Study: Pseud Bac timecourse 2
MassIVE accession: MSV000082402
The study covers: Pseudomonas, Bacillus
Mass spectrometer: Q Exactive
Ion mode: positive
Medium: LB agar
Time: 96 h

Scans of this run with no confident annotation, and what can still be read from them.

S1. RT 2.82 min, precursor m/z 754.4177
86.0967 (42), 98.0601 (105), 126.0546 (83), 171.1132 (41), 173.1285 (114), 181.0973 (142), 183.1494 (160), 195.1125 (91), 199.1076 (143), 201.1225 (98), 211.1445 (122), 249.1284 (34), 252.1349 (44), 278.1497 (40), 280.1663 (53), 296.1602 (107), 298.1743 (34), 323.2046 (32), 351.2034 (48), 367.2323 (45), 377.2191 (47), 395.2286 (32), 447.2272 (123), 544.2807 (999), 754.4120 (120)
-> Likely formula C35H59N7O9S ([M+H]+, ion C35H60N7O9S+). (p = 0.79).
Candidates for C35H59N7O9S [M+H]+, with the chance of each: 11% CCC(C)C(NC(=O)C1CCCN1)C(=O)N1CCCC1C(=O)N1CCCC1C(=O)NC(C(=O)NC(C(=O)NC(CCSC)C(=O)O)C(C)C)C(C)O (in silico); 89% other

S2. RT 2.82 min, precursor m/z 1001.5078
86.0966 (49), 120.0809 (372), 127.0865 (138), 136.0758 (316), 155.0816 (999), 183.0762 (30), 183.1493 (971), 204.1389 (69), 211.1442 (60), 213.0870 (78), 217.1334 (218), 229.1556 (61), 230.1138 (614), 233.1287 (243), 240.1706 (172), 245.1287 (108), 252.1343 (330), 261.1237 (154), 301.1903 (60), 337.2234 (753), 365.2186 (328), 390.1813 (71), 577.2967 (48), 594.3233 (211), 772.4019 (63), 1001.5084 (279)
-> Tentatively CCC(C)C(NC(=O)C1CCCN1C(=O)CNC(=O)C1CCCN1C(=O)C(Cc1ccccc1)NC(=O)C1CCCN1C(=O)C(N)Cc1ccc(O)cc1)C(=O)N1CCCC1C(=O)NC(CC(N)=O)C(=O)O or a related isomer (C50H68N10O12, [M+H]+). (p = 0.52).
Candidates for C50H68N10O12 [M+H]+, with the chance of each: 39% CCC(C)C(NC(=O)C1CCCN1C(=O)CNC(=O)C1CCCN1C(=O)C(Cc1ccccc1)NC(=O)C1CCCN1C(=O)C(N)Cc1ccc(O)cc1)C(=O)N1CCCC1C(=O)NC(CC(N)=O)C(=O)O; 61% other

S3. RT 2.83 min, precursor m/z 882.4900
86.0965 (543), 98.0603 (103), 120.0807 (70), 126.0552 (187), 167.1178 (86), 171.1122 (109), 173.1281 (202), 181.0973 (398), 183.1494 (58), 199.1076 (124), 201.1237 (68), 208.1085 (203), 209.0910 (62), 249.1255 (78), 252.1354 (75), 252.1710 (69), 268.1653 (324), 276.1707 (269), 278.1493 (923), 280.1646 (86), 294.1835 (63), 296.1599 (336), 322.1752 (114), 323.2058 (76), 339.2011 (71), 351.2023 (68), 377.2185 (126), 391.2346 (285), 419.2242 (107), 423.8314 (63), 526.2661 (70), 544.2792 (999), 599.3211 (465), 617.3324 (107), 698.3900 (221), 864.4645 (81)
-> Fragments with one fitting formula: 167.1178 C9H15N2O+, 126.0552 C6H8NO2+, 120.0807 C8H10N+, 98.0603 C5H8NO+, 86.0965 C5H12N+. Often a marker: 86.0965 (leucine or isoleucine immonium); isomers are possible.

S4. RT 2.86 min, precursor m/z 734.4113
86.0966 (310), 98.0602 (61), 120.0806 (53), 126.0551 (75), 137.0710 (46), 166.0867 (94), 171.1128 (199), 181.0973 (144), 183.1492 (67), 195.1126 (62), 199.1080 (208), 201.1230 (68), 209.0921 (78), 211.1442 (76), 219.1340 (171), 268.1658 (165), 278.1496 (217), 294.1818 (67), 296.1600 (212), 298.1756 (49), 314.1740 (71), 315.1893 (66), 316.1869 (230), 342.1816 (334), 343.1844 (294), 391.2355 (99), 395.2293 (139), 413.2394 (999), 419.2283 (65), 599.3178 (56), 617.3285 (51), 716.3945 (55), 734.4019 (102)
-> Assigned ions: 342.1816 C19H24N3O3+, 316.1869 C14H26N3O5+, 278.1496 C14H20N3O3+, 86.0966 C5H12N+. Tentative composition C35H56N7O10+. (p = 0.55)

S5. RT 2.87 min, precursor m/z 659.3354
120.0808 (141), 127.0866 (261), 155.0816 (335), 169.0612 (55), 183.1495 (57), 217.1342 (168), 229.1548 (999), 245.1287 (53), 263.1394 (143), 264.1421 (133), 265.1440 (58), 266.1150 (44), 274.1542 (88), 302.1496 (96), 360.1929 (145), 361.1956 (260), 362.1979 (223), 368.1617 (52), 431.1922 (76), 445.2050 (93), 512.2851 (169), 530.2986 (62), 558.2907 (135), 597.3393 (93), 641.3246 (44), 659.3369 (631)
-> Likely formula C30H48N6O9 ([M+Na]+, ion C30H48N6NaO9+). Class: Polypeptides. Another ion of the same compound would help confirm this. (p = 0.85)

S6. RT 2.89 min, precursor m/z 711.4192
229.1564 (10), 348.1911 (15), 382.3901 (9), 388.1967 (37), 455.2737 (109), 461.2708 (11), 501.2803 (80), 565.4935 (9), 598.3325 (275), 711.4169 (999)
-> Likely formula C34H56N8O7 ([M+Na]+, ion C34H56N8NaO7+). (p = 0.97).
Candidates for C34H56N8O7 [M+Na]+, with the chance of each: 27% CC(C)CC(NC(=O)C1CCCN1C(=O)C(CC(C)C)NC(=O)C1CCCN1C(=O)C(CC(C)C)NC(=O)C(N)Cc1cnc[nH]1)C(=O)O; 73% other

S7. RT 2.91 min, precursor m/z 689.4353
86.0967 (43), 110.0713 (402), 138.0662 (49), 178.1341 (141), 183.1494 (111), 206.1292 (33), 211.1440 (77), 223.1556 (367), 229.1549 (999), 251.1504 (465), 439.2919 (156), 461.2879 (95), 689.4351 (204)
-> Fragment formulas: 251.1504 C12H19N4O2+, 229.1549 C11H21N2O3+, 110.0713 C5H8N3+. Tentatively CC(C)CC(NC(=O)C1CCCN1C(=O)C(CC(C)C)NC(=O)C1CCCN1C(=O)C(CC(C)C)NC(=O)C(N)Cc1cnc[nH]1)C(=O)O or a related isomer (C34H56N8O7, [M+H]+). (p = 0.51).
Candidates for C34H56N8O7 [M+H]+, with the chance of each: 31% CC(C)CC(NC(=O)C1CCCN1C(=O)C(CC(C)C)NC(=O)C1CCCN1C(=O)C(CC(C)C)NC(=O)C(N)Cc1cnc[nH]1)C(=O)O; 4% CC(C)CC(N)C(=O)NC(Cc1cnc[nH]1)C(=O)NC(CC(C)C)C(=O)N1CCCC1C(=O)NC(CC(C)C)C(=O)N1CCCC1C(=O)O; 65% other

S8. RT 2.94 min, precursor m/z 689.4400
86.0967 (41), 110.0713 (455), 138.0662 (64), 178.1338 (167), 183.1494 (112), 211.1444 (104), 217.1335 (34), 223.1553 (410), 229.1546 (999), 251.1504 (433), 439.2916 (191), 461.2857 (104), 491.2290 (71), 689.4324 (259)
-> Fragments with one fitting formula: 138.0662 C6H8N3O+, 110.0713 C5H8N3+. Often a marker: 110.0713 (histidine immonium); isomers are possible.

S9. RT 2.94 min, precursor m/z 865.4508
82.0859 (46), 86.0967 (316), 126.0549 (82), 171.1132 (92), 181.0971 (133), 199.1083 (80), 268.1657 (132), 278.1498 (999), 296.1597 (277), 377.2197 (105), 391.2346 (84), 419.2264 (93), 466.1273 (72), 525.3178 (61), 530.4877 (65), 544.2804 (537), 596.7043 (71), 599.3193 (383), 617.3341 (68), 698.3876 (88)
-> Fragments with one fitting formula: 171.1132 C8H15N2O2+, 126.0549 C6H8NO2+, 86.0967 C5H12N+. Often a marker: 86.0967 (leucine or isoleucine immonium); isomers are possible.

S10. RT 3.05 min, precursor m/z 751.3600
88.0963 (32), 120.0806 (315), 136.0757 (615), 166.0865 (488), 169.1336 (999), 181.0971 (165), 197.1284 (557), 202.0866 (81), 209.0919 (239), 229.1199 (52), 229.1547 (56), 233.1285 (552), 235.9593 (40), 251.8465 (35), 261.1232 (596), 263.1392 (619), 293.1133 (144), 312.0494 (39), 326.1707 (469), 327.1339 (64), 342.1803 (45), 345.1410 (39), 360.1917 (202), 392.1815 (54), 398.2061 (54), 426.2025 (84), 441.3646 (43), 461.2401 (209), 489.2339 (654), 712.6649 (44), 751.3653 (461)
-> Fragments with one fitting formula: 169.1336 C9H17N2O+, 136.0757 C8H10NO+, 120.0806 C8H10N+. Often a marker: 136.0757 (tyrosine immonium), 120.0806 (phenylalanine immonium); isomers are possible. Candidate ion formulas, none certain: C32H55N4O16+ 0.15.

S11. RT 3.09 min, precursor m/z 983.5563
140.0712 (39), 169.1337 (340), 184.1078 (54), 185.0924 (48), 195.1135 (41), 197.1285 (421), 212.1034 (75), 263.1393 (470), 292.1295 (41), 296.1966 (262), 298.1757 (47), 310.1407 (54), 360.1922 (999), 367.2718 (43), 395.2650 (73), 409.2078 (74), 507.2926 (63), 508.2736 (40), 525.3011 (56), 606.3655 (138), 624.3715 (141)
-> Likely formula C48H74N10O12 ([M+H]+, ion C48H75N10O12+). (p = 0.81)

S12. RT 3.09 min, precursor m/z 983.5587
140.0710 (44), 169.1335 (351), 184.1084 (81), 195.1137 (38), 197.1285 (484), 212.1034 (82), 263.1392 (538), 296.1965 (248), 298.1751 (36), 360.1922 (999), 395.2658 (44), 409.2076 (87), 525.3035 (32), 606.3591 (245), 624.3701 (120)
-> Fragment formulas: 263.1392 C14H19N2O3+, 197.1285 C10H17N2O2+. Likely formula C48H74N10O12 ([M+H]+, ion C48H75N10O12+). Class: Polypeptides. (p = 0.81)

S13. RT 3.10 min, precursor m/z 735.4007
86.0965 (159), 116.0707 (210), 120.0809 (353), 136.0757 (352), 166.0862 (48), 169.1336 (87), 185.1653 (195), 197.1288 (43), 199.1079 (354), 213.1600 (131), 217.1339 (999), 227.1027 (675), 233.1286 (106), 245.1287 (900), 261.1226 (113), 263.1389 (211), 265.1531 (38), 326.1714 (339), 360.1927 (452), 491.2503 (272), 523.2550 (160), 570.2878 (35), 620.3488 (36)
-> Fragments with one fitting formula: 169.1336 C9H17N2O+, 136.0757 C8H10NO+, 120.0809 C8H10N+, 116.0707 C5H10NO2+, 86.0965 C5H12N+. Often a marker: 136.0757 (tyrosine immonium), 120.0809 (phenylalanine immonium), 86.0965 (leucine or isoleucine immonium); isomers are possible.

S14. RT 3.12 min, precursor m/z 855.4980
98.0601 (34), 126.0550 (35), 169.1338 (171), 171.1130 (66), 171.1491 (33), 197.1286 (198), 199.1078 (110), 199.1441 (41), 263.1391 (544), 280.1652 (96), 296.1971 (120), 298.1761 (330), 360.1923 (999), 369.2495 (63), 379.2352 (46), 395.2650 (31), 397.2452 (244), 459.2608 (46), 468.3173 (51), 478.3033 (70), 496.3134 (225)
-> Tentatively CC(C)C(NC(=O)C(NC(=O)C1CCCN1C(=O)C(N)C(C)O)C(C)C)C(=O)NC(C(=O)N1CCCC1C(=O)N1CCCC1C(=O)NC(Cc1ccccc1)C(=O)O)C(C)C or a related isomer (C43H66N8O10, [M+H]+). Class: Polypeptides. (p = 0.64).
Candidates for C43H66N8O10 [M+H]+, with the chance of each: 64% CC(C)C(NC(=O)C(NC(=O)C1CCCN1C(=O)C(N)C(C)O)C(C)C)C(=O)NC(C(=O)N1CCCC1C(=O)N1CCCC1C(=O)NC(Cc1ccccc1)C(=O)O)C(C)C; 36% other

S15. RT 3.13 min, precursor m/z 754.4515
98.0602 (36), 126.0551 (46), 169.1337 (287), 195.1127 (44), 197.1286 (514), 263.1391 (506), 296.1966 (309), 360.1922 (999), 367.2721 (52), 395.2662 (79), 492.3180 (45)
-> Likely formula C39H59N7O8 ([M+H]+, ion C39H60N7O8+). Class: Polypeptides. (p = 0.88).
Candidates for C39H59N7O8 [M+H]+, with the chance of each: 12% CC(C)C(N)C(=O)N1CCCC1C(=O)NC(C(=O)NC(C(=O)N1CCCC1C(=O)N1CCCC1C(=O)NC(Cc1ccccc1)C(=O)O)C(C)C)C(C)C (in silico); 88% other

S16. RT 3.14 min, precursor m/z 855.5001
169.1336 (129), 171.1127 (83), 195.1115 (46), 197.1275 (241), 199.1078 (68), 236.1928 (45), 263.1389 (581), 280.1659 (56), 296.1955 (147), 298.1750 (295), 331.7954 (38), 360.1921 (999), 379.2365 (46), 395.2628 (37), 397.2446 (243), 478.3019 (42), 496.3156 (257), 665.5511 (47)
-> Tentatively CC(C)C(NC(=O)C(NC(=O)C1CCCN1C(=O)C(N)C(C)O)C(C)C)C(=O)NC(C(=O)N1CCCC1C(=O)N1CCCC1C(=O)NC(Cc1ccccc1)C(=O)O)C(C)C or a related isomer (C43H66N8O10, [M+H]+). (p = 0.63).
Candidates for C43H66N8O10 [M+H]+, with the chance of each: 63% CC(C)C(NC(=O)C(NC(=O)C1CCCN1C(=O)C(N)C(C)O)C(C)C)C(=O)NC(C(=O)N1CCCC1C(=O)N1CCCC1C(=O)NC(Cc1ccccc1)C(=O)O)C(C)C; 37% other
